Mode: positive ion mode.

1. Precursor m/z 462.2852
57.071:11[C4H9+] 74.097:100[C4H12N+] 219.155:15
Call: Tentative composition C26H40NO6+. This scan alone may not settle the call. Confidence 0.73. tR 457 s.

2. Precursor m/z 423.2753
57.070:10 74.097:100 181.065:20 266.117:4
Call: Candidate ion formulas, none certain: C25H35N4O2+ (score 0.83, explains 94%). If right, neutral C25H34N4O2, [M+H]+. Under C25H35N4O2+: fragments: 181.065 C13H9O+, 74.097 C4H12N+, 57.070 C4H9+. tR 459 s.

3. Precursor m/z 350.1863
57.071:5[C4H9+] 74.097:45[C4H12N+] 105.034:9[C7H5O+] 181.065:100[C13H9O+ (loss of C8H15N3O)] 210.092:5[C14H12NO+ (loss of C7H12N2O)] 217.791:32 238.122:4 303.327:7
Call: Tentative composition C21H24N3O2+. Confidence 0.57. tR 460 s.

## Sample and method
Source given for the study: environmental samples
Acquired on: Q Exactive
Depth: 50m
Setting: shipboard incubation experiment
Method: LC-MS/MS positive mode, Q Exactive
Material: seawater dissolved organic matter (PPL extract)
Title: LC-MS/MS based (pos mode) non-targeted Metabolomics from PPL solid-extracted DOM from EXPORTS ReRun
Keywords: dom, EXPORTS, Marine Metabolomics
Accession: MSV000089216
